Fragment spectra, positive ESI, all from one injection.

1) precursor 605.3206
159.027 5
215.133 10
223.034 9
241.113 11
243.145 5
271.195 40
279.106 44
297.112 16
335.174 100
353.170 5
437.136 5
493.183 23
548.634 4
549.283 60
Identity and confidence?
Composition C33H51O6P2+; not identified further. A better scan would help confirm this. Retention time: 3892 s.

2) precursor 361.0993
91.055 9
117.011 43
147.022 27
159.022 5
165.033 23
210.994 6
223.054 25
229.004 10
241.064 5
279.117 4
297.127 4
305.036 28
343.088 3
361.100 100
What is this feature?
Probably not a sample metabolite as such: calcium adduct ion, CaC17H21O6+. (p = 0.58). Retention time: 3893 s.

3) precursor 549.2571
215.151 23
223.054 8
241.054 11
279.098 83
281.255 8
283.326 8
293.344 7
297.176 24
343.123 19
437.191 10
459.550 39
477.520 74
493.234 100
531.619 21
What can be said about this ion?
Tentative composition C29H43O6P2+. A better scan would help confirm this. Much of the strong signal is not assigned to this ion. Retention time: 3906 s.

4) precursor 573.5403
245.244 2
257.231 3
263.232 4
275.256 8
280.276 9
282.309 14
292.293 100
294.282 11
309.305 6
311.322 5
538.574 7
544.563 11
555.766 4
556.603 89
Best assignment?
Composition C37H69N2O2+; not identified further. A better scan would help confirm this. Much of the strong signal is not assigned to this ion. Retention time: 3912 s.

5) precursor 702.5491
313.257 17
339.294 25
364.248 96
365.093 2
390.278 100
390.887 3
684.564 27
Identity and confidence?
Tentative composition C39H77NO7P+. Retention time: 3920 s.

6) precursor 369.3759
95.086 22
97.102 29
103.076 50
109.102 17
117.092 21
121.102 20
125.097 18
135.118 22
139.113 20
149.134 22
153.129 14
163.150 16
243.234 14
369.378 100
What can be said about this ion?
Tentative composition C24H49O2+. Likely class: Fatty Acyls. (p = 0.89). Retention time: 3921 s.
Peaks: m/z 369.378 C24H49O2+ precursor | m/z 243.234 C15H31O2+ | m/z 163.150 C12H19+ | m/z 153.129 C10H17O+ | m/z 149.134 C11H17+ | m/z 139.113 C9H15O+ | m/z 135.118 C10H15+ | m/z 125.097 C8H13O+ | m/z 121.102 C9H13+ | m/z 117.092 C6H13O2+ | m/z 109.102 C8H13+ | m/z 103.076 C5H11O2+ | m/z 97.102 C7H13+ | m/z 95.086 C7H11+

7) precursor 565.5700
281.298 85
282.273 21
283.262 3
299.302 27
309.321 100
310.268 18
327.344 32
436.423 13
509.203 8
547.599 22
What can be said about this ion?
Composition C36H73N2O2+; not identified further. A better scan would help confirm this. Much of the strong signal is not assigned to this ion. Retention time: 3929 s.

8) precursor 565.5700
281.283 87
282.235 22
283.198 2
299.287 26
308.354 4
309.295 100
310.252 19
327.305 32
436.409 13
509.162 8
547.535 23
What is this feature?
Composition C36H73N2O2+; not identified further. A better scan would help confirm this. Much of the strong signal is not assigned to this ion. Retention time: 3930 s.

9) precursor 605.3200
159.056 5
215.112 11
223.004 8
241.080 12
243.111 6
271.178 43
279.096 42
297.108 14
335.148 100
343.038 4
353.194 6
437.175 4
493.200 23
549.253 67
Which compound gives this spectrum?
Tentative composition C33H51O6P2+. A better scan would help confirm this. Retention time: 3954 s.

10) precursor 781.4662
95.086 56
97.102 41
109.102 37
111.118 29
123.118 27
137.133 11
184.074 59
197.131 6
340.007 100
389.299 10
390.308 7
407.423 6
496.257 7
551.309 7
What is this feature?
By mass alone: 137.133 C10H17+, 123.118 C9H15+, 111.118 C8H15+, 109.102 C8H13+, 97.102 C7H13+, 95.086 C7H11+. Retention time: 3966 s.

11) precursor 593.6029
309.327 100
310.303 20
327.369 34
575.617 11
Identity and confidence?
Tentative composition C38H77N2O2+. Retention time: 3976 s.

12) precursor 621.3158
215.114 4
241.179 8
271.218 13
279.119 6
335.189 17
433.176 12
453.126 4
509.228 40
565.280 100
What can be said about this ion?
Composition C33H51O7P2+; not identified further. A better scan would help confirm this. Retention time: 3990 s.

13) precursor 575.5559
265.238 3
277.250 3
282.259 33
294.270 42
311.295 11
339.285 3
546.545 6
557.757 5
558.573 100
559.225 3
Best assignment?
Composition C37H71N2O2+; not identified further. A better scan would help confirm this. Much of the strong signal is not assigned to this ion. Retention time: 3994 s.

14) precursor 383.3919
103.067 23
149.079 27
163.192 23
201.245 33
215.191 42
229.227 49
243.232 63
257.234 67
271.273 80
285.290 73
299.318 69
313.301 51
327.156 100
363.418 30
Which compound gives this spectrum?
Tentative composition C25H51O2+. A better scan would help confirm this. Much of the strong signal is not assigned to this ion. Retention time: 3998 s.

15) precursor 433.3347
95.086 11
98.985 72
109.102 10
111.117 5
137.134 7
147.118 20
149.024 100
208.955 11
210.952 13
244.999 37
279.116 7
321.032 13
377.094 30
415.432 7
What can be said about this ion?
By mass alone: 147.118 C11H15+, 137.134 C10H17+, 111.117 C8H15+, 109.102 C8H13+, 95.086 C7H11+. Retention time: 4003 s.

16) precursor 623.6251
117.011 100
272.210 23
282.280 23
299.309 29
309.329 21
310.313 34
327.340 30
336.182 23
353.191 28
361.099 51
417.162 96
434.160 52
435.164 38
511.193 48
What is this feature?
Unassigned. Retention time: 4009 s.

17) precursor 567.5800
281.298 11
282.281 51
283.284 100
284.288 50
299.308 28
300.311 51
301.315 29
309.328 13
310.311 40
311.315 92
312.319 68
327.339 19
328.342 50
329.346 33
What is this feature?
Tentative composition C36H73N2O2+. The selected precursor is its M+2 isotope peak. Retention time: 4010 s.

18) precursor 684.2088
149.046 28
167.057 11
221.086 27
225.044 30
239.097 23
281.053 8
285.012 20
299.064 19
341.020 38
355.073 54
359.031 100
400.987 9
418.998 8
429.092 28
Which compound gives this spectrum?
Reads as siloxane background ion. (p = 0.95). Retention time: 4017 s.

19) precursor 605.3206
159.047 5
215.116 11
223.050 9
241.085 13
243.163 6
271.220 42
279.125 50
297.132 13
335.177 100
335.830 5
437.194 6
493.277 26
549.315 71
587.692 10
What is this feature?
Composition C33H51O6P2+; not identified further. A better scan would help confirm this. Retention time: 4019 s.

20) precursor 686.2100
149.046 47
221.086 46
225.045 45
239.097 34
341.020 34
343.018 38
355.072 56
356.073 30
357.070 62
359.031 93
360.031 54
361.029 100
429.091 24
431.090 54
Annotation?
Reads as siloxane background ion. (p = 0.95). Retention time: 4023 s.

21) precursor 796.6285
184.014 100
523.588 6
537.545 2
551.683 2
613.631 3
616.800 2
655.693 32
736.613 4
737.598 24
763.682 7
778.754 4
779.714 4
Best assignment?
Tentative composition C46H87NO7P+. (p = 0.65). Retention time: 4028 s.

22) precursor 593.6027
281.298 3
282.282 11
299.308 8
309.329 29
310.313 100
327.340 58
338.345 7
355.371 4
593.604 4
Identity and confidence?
Likely CCCCCCCCCCCCCCCCCC(=O)NCCNC(=O)CCCCCCCCCCCCCCCCC or a close isomer (C38H76N2O2, [M+H]+). Likely class: Fatty Acyls. (p = 0.74). Retention time: 4038 s.
Peaks: m/z 593.604 C38H77N2O2+ precursor | m/z 338.345 C22H44NO+ | m/z 327.340 C20H43N2O+ | m/z 310.313 C20H40NO+ | m/z 309.329 C20H41N2+ | m/z 299.308 C18H39N2O+ | m/z 282.282 C18H36NO+
Ranked candidates for C38H76N2O2 [M+H]+: 0.74 CCCCCCCCCCCCCCCCCC(=O)NCCNC(=O)CCCCCCCCCCCCCCCCC | 0.26 other

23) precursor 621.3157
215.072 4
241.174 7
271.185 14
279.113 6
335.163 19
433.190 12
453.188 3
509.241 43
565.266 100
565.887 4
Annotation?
Composition C33H51O7P2+; not identified further. A better scan would help confirm this. Retention time: 4055 s.

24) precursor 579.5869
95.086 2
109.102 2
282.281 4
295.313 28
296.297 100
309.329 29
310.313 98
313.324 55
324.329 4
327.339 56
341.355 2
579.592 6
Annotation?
Tentatively N-[2-(heptadecanoylamino)ethyl]octadecanamide, CCCCCCCCCCCCCCCCCC(=O)NCCNC(=O)CCCCCCCCCCCCCCCC or a related isomer (C37H74N2O2, [M+H]+). Likely class: Fatty Acyls. (p = 0.66). Retention time: 4059 s.
Peaks: m/z 579.592 C37H75N2O2+ precursor | m/z 327.339 C20H43N2O+ | m/z 324.329 C21H42NO+ | m/z 313.324 C19H41N2O+ | m/z 310.313 C20H40NO+ | m/z 309.329 C20H41N2+ | m/z 296.297 C19H38NO+ | m/z 295.313 C19H39N2+ | m/z 282.281 C18H36NO+
Ranked candidates for C37H74N2O2 [M+H]+: 0.66 N-[2-(heptadecanoylamino)ethyl]octadecanamide, CCCCCCCCCCCCCCCCCC(=O)NCCNC(=O)CCCCCCCCCCCCCCCC | 0.34 other

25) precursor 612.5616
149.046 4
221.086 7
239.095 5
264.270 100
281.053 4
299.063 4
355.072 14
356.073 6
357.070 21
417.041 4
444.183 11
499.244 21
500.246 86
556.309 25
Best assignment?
Tentative composition C37H74NO5+. The call may need more than this one scan. Much of the strong signal is not assigned to this ion. Retention time: 4060 s.

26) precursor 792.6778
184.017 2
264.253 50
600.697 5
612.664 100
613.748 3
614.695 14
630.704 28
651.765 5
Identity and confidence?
Probably HexCer 42:2;O2, C48H91NO8, as [M+H-H2O]+. A better scan would help confirm this. (p = 0.76). Retention time: 4064 s.

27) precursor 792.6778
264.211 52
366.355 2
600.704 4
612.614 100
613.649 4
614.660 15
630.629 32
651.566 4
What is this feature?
Tentatively the lipid HexCer 42:2;O2 (C48H91NO8, [M+H-H2O]+). (p = 0.67). Retention time: 4065 s.
Peaks: m/z 612.614 C42H78NO+ | m/z 264.211 C17H28O2+•

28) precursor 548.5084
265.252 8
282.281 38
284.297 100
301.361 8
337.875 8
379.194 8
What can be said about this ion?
Tentative composition C35H66NO3+. (p = 0.51). Retention time: 4069 s.
Peaks: m/z 284.297 C18H38NO+ | m/z 282.281 C18H36NO+

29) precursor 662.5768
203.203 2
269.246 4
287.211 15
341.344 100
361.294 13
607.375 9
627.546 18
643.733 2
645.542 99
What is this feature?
Tentative composition C41H76NO5+. Retention time: 4072 s.

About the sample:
Organism: Mus musculus
Instrument: LTQ Orbitrap Velos
Preparation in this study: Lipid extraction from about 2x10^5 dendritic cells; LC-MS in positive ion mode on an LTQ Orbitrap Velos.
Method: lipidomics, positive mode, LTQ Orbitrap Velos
Treatment: West Nile virus wild type (WNV-NY)
Material: dendritic cells
Time: 8 h
Title: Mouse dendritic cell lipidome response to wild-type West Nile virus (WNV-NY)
Tags: omics, proteomics, West Nile virus
Accession: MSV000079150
